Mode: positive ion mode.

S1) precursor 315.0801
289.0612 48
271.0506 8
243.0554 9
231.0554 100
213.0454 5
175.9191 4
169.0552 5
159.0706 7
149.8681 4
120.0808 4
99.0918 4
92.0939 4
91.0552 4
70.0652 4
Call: The ion is C10H16N2NaO8+. A better scan would help confirm this. Some main peaks are unassigned, so the spectrum may be mixed. RT = 231 s CE 35.

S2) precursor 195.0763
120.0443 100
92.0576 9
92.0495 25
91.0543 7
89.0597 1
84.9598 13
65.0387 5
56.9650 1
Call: Likely 4-Aminohippuric acid, Nc1ccc(C(=O)NCC(=O)O)cc1 (C9H10N2O3, [M+H]+). Confidence 0.75. RT = 217 s CE 35.
Fragment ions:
- 120.0443 C7H6NO+ from *C(=O)c1ccc(N)cc1
- 92.0495 C6H6N+ from *c1ccc(N)cc1
- 91.0543 C7H7+
- 65.0387 C5H5+
Ranked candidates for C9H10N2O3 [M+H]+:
- 75% 4-Aminohippuric acid, Nc1ccc(C(=O)NCC(=O)O)cc1
- 6% 2-Aminohippuric acid, Nc1ccccc1C(=O)NCC(=O)O
- 19% not listed

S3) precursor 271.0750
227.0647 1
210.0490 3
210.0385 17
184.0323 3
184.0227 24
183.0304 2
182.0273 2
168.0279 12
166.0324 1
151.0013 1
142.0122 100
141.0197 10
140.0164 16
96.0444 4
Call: The ion is C11H15N2O4S+. A better scan would help confirm this. RT = 220 s CE 35.

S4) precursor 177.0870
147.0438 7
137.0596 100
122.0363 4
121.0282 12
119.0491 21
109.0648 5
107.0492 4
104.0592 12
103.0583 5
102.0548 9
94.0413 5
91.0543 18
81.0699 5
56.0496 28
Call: The ion is C6H13N2O4+. A better scan would help confirm this. Some main peaks are unassigned, so the spectrum may be mixed. RT = 216 s CE 35.

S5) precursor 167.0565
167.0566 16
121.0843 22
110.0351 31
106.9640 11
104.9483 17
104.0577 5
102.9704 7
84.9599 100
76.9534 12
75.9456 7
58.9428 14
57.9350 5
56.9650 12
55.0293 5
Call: Best ion formula, uncertain: C6H7N4O2+. Some main peaks are unassigned, so the spectrum may be mixed. RT = 221 s CE 35.

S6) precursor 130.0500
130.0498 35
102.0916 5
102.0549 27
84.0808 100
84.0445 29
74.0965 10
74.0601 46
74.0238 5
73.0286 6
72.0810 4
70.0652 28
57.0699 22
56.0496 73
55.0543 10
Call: The ion is C5H8NO3+. Class: Carboxylic acids and derivatives. Confidence 0.95. RT = 224 s CE 35.
Fragment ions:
- 130.0498 precursor
- 102.0549 C4H8NO2+
- 84.0445 C4H6NO+
- 74.0601 C3H8NO+
- 74.0238 C2H4NO2+
- 73.0286 C3H5O2+
- 56.0496 C3H6N+
- 55.0543 C4H7+

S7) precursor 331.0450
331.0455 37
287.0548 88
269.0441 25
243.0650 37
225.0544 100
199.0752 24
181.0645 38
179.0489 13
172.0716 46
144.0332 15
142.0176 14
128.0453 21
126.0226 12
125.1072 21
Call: Likely calcium adduct ion: CaC10H15N2O8+. Confidence 0.71. RT = 218 s CE 35.

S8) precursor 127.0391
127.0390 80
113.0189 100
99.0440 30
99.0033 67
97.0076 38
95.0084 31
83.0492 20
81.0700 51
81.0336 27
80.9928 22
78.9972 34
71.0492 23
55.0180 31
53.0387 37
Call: Best ion formula, uncertain: C6H7O3+. Some main peaks are unassigned, so the spectrum may be mixed. RT = 223 s CE 35.

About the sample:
MS platform: Thermo Orbitrap ID-X tribrid
Sample metadata: run type: pooled QC; chromatography: Reversed phase; Thermo Accucore C18 (100 2.1mm, 2.6um); material: Blood (plasma)
Data set: Metabolomics of COVID patients
